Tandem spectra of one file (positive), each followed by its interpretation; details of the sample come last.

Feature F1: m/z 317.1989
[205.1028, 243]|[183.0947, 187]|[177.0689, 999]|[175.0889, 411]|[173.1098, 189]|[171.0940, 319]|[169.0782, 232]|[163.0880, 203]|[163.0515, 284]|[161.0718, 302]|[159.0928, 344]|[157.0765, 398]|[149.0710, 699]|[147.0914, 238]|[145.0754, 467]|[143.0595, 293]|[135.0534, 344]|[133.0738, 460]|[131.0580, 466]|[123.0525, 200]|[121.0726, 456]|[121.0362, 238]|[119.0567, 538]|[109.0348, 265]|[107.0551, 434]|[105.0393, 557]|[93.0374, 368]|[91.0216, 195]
Formula: undetermined. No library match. It comes off at 3.8 min.

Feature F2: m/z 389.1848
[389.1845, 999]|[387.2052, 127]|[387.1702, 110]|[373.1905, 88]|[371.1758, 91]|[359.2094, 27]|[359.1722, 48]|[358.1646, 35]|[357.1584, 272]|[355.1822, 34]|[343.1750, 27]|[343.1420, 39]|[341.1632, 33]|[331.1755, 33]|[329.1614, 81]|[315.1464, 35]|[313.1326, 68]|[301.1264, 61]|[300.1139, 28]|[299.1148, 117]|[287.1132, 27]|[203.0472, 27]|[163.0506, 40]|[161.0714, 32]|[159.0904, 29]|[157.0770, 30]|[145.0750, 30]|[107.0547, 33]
Losses from the precursor: CH4O to 357.1584, C2H6O to 343.1420. Formula: undetermined. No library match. It comes off at 3.3 min.

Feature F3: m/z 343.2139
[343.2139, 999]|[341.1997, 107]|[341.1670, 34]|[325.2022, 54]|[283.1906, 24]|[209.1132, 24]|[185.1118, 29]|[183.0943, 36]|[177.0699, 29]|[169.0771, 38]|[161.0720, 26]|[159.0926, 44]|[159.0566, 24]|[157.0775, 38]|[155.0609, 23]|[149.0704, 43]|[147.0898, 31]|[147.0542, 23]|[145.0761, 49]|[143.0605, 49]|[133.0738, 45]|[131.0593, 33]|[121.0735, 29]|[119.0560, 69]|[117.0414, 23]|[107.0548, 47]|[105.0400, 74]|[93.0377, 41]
Losses from the precursor: H2O to 325.2022. Formula: undetermined. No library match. It comes off at 4.1 min.

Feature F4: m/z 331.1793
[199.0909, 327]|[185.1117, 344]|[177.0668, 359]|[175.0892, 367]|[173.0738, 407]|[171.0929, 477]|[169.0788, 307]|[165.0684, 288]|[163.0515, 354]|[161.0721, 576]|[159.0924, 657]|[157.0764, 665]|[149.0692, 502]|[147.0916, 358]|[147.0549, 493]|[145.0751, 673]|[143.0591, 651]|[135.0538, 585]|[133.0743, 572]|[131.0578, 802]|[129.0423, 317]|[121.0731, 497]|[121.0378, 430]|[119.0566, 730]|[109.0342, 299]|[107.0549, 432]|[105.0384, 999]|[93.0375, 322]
By mass alone: 147.0549 C8H7N2O+. Formula: undetermined. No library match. It comes off at 4.0 min.

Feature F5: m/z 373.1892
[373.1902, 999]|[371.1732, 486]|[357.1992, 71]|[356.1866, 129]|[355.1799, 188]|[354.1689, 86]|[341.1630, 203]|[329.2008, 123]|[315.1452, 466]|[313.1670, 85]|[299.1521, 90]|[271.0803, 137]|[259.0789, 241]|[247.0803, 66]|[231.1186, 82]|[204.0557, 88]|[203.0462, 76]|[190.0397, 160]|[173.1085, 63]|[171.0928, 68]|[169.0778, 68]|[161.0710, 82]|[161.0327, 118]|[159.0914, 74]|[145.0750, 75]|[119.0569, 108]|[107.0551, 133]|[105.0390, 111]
Losses from the precursor: CH4O to 341.1630, C2H4O2 to 313.1670. Formula: undetermined. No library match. It comes off at 3.5 min.

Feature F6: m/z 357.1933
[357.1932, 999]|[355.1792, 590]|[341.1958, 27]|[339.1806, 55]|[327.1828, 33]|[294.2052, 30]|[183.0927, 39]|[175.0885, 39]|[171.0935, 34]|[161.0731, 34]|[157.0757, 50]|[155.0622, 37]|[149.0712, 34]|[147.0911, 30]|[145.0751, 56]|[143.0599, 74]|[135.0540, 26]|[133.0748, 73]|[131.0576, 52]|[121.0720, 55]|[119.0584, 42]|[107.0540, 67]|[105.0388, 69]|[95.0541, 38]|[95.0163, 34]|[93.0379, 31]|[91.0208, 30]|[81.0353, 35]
Candidate ion formulas, none certain: C17H30N2O4P+, score 0.55. If right, neutral C17H29N2O4P, [M+H]+. If C17H30N2O4P+: fragments: 327.1828 C16H28N2O3P+, 149.0712 C8H9N2O+. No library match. It comes off at 4.0 min.

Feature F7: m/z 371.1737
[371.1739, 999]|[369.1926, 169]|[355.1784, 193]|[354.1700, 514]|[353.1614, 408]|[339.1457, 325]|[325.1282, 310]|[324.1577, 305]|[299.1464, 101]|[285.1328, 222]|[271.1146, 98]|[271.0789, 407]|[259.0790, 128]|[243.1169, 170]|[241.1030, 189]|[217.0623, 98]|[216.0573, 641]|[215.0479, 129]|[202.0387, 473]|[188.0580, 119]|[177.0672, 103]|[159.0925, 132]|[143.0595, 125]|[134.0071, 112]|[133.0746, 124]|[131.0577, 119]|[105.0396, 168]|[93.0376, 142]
Losses from the precursor: H2O to 353.1614, CH4O to 339.1457. Formula: undetermined. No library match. It comes off at 3.8 min.

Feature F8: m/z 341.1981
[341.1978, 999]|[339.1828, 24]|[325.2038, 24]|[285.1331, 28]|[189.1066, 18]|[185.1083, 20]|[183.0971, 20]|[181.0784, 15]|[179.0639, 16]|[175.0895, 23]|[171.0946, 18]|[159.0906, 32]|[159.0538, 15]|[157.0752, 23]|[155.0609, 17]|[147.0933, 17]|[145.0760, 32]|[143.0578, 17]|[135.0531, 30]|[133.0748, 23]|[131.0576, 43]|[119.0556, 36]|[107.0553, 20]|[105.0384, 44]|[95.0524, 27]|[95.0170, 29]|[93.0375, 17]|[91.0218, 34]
By mass alone: 155.0609 C10H7N2+. Formula: undetermined. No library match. It comes off at 3.3 min.

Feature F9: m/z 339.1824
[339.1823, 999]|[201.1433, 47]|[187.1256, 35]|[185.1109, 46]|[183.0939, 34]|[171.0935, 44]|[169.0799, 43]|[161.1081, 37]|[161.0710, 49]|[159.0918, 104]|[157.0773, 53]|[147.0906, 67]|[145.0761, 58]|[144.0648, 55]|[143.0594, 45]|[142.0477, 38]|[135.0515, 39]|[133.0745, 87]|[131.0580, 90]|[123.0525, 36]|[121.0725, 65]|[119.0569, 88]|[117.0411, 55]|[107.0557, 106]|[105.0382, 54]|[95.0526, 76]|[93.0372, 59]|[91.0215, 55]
Formula: undetermined. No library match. It comes off at 4.0 min.

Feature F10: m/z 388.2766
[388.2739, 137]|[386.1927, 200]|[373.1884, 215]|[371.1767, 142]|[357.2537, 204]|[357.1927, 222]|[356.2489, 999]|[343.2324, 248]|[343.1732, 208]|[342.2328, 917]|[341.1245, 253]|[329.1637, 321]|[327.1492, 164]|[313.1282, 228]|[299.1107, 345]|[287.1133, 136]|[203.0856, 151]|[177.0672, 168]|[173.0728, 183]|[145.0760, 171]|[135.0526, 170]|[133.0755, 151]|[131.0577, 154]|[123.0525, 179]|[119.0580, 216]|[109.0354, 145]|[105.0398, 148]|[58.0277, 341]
Losses from the precursor: CH4O to 356.2489, C2H6O to 342.2328. Formula: undetermined. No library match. It comes off at 3.2 min.

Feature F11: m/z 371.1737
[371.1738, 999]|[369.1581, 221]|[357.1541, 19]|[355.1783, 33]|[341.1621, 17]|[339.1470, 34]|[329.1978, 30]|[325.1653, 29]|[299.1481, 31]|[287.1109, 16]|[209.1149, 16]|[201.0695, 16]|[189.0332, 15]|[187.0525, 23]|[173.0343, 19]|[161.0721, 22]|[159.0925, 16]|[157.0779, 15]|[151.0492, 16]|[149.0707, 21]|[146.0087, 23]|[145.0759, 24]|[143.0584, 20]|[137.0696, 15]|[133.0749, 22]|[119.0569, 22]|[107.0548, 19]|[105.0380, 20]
Losses from the precursor: CH4O to 339.1470. Candidate ion formulas, none certain: C17H28N2O5P+, score 0.13. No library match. It comes off at 3.3 min.

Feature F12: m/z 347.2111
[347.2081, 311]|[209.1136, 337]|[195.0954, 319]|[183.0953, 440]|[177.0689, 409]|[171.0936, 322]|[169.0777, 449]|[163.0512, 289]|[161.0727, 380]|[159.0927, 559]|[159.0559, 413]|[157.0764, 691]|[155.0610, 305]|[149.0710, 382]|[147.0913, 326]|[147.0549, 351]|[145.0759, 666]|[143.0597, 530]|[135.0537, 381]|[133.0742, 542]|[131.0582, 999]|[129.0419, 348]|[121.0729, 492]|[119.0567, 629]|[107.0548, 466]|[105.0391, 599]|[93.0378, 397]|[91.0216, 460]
By mass alone: 147.0549 C8H7N2O+. Formula: undetermined. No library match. It comes off at 3.9 min.

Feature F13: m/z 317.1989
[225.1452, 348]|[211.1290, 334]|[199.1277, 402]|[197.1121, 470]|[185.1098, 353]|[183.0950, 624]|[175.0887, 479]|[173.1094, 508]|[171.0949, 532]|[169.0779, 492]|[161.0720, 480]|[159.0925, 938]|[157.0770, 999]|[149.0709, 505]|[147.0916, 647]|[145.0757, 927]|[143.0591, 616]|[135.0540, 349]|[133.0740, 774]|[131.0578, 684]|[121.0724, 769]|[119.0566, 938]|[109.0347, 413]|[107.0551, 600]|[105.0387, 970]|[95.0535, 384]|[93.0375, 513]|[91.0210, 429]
Formula: undetermined. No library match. It comes off at 3.2 min.

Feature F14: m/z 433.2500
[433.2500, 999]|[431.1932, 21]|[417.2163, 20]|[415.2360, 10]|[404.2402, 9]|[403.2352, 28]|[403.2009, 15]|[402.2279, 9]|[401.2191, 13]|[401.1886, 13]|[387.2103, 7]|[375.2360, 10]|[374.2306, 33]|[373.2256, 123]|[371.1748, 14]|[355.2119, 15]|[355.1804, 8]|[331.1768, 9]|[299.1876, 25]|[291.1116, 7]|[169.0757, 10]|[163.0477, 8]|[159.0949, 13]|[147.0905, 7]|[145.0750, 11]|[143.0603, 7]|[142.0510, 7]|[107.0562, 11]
Formula: undetermined. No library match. It comes off at 3.6 min.

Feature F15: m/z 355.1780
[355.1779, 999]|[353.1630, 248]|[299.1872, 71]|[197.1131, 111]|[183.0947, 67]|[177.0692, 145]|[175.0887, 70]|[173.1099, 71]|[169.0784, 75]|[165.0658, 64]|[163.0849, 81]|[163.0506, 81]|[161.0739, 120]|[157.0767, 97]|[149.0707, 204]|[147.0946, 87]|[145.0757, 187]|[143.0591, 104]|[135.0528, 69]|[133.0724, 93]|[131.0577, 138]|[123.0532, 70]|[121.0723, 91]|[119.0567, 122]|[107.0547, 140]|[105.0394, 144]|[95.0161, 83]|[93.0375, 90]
Formula: undetermined. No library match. It comes off at 3.9 min.

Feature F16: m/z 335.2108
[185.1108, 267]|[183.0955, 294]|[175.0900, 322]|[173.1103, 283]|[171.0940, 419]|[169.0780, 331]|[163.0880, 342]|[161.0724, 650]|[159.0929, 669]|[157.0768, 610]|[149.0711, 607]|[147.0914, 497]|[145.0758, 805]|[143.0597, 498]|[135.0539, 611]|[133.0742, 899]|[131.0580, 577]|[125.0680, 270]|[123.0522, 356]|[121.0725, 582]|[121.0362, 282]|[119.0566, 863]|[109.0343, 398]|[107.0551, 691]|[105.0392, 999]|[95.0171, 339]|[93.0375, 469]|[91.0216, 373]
Formula: undetermined. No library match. It comes off at 3.5 min.

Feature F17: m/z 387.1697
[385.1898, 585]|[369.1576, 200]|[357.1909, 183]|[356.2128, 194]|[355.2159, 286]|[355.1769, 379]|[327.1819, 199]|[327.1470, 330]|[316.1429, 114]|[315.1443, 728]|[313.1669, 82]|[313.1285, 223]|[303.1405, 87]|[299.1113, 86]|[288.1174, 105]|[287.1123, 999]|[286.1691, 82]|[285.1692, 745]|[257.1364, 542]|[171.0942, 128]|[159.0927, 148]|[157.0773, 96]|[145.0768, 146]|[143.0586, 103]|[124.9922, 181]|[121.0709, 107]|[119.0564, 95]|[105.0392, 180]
Likely calcium adduct ion: CaC18H30NO4Na+. It comes off at 4.0 min.

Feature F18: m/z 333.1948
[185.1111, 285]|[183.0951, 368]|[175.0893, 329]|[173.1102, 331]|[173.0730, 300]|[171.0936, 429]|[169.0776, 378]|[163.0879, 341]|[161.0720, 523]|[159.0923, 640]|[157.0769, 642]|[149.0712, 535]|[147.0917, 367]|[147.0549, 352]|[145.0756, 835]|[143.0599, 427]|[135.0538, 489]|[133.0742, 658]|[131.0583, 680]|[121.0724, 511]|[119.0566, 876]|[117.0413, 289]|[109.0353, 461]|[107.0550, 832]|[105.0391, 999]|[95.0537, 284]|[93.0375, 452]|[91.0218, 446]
By mass alone: 147.0549 C8H7N2O+. Formula: undetermined. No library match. It comes off at 3.7 min.

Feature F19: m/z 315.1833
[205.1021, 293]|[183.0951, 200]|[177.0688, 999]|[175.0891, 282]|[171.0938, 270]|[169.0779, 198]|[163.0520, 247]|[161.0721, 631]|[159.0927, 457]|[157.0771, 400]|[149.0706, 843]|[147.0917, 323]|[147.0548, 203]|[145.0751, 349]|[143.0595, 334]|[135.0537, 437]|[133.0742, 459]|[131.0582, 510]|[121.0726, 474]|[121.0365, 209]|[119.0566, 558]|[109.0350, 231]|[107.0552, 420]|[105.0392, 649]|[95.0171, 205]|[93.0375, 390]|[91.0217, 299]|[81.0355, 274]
Formula: undetermined. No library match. It comes off at 3.7 min.

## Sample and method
Source: Lobophytum sp.
Instrument: maXis
Sample metadata: material: soft coral extract
Dataset: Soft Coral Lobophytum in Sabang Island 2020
